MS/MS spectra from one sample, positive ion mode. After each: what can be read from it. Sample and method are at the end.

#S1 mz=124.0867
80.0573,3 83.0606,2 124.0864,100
Tentative composition C6H10N3+. This scan alone may not settle the call. Elutes at 8.8 min.

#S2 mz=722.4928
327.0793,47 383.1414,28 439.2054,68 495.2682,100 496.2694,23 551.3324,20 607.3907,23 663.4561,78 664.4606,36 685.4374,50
Tentative composition C44H69NO5P+. Elutes at 9.9 min.
Fragment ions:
439.2054 C26H32O4P+
495.2682 C30H40O4P+
607.3907 C38H56O4P+
663.4561 C42H64O4P+

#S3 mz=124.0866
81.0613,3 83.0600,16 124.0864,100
The ion is C6H10N3+. This scan alone may not settle the call. Elutes at 8.8 min.
Fragment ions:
83.0600 C4H7N2+
124.0864 C6H10N3+ precursor

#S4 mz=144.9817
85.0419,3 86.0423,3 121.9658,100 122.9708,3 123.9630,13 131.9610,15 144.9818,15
Reads as inorganic or metal-containing ion. Elutes at 10.0 min.

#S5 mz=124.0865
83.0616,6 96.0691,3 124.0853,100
Tentative composition C6H10N3+. This scan alone may not settle the call. Elutes at 9.7 min.

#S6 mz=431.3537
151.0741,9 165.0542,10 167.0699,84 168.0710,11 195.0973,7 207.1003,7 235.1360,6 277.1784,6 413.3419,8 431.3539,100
Tentative composition C28H47O3+. Elutes at 8.8 min.
Fragment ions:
165.0542 C9H9O3+
167.0699 C9H11O3+
207.1003 C12H15O3+
277.1784 C17H25O3+
413.3419 C28H45O2+
431.3539 C28H47O3+ precursor

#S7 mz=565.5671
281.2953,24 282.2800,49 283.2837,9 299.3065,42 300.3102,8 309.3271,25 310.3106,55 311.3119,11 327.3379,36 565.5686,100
[M+H]+ of C36H72N2O2; probably N-[2-(hexadecanoylamino)ethyl]octadecanamide, CCCCCCCCCCCCCCCCCC(=O)NCCNC(=O)CCCCCCCCCCCCCCC or a near isomer. Class: Fatty Acyls. Elutes at 9.6 min.
Structure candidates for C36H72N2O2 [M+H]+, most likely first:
N-[2-(hexadecanoylamino)ethyl]octadecanamide, CCCCCCCCCCCCCCCCCC(=O)NCCNC(=O)CCCCCCCCCCCCCCC (0.73)
other (0.27)
Fragment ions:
281.2953 C18H37N2+
282.2800 C18H36NO+
299.3065 C18H39N2O+
309.3271 C20H41N2+
310.3106 C20H40NO+
327.3379 C20H43N2O+
565.5686 C36H73N2O2+ precursor

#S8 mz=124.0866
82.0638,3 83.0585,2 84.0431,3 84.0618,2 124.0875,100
The ion is C6H10N3+. This scan alone may not settle the call. Elutes at 9.9 min.

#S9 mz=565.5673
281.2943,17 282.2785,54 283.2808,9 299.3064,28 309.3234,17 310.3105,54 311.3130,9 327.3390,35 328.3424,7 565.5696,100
Tentative composition C36H73N2O2+. The call may need more than this one scan. Elutes at 9.5 min.
Structure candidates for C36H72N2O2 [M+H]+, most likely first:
N-[2-(hexadecanoylamino)ethyl]octadecanamide, CCCCCCCCCCCCCCCCCC(=O)NCCNC(=O)CCCCCCCCCCCCCCC (0.28)
other (0.72)
Fragment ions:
281.2943 C18H37N2+
282.2785 C18H36NO+
299.3064 C18H39N2O+
310.3105 C20H40NO+
565.5696 C36H73N2O2+ precursor

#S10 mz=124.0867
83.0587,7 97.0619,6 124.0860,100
The ion is C6H10N3+. This scan alone may not settle the call. Elutes at 9.6 min.

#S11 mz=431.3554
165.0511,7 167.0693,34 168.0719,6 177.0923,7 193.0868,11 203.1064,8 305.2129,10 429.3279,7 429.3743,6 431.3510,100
Tentative composition C28H47O3+. This scan alone may not settle the call. Elutes at 8.8 min.

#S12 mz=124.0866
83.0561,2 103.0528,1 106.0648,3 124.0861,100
Tentative composition C6H10N3+. Elutes at 9.8 min.

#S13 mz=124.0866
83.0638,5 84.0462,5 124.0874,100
The ion is C6H10N3+. This scan alone may not settle the call. Elutes at 8.6 min.

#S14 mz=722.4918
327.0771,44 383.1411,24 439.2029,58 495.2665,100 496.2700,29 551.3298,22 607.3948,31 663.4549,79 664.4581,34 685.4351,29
Tentative composition C44H69NO5P+. Elutes at 9.9 min.
Fragment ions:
327.0771 C18H16O4P+
439.2029 C26H32O4P+
495.2665 C30H40O4P+
551.3298 C34H48O4P+
663.4549 C42H64O4P+

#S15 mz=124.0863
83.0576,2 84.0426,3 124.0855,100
The ion is C6H10N3+. This scan alone may not settle the call. Elutes at 9.8 min.

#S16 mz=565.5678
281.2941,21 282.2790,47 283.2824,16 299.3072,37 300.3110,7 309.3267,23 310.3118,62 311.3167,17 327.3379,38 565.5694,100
[M+H]+ of C36H72N2O2; probably N-[2-(hexadecanoylamino)ethyl]octadecanamide, CCCCCCCCCCCCCCCCCC(=O)NCCNC(=O)CCCCCCCCCCCCCCC or a near isomer. Elutes at 9.5 min.
Structure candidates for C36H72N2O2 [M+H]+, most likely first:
N-[2-(hexadecanoylamino)ethyl]octadecanamide, CCCCCCCCCCCCCCCCCC(=O)NCCNC(=O)CCCCCCCCCCCCCCC (0.72)
other (0.28)
Fragment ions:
281.2941 C18H37N2+
282.2790 C18H36NO+
299.3072 C18H39N2O+
309.3267 C20H41N2+
310.3118 C20H40NO+
327.3379 C20H43N2O+
565.5694 C36H73N2O2+ precursor

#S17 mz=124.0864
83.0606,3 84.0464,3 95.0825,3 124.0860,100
Tentative composition C6H10N3+. Elutes at 9.7 min.

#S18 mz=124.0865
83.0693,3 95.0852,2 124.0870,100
Tentative composition C6H10N3+. This scan alone may not settle the call. Elutes at 8.9 min.

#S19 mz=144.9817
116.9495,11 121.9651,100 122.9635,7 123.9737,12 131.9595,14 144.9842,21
Ion C2H7ClO3P+, likely [M+H]+ of C2H6ClO3P; structure open. Some main peaks are unassigned, so the spectrum may be mixed. Elutes at 10.0 min.

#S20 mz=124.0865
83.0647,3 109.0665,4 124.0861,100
Ion C6H10N3+, likely [M+H]+ of C6H9N3; structure open. Elutes at 9.8 min.
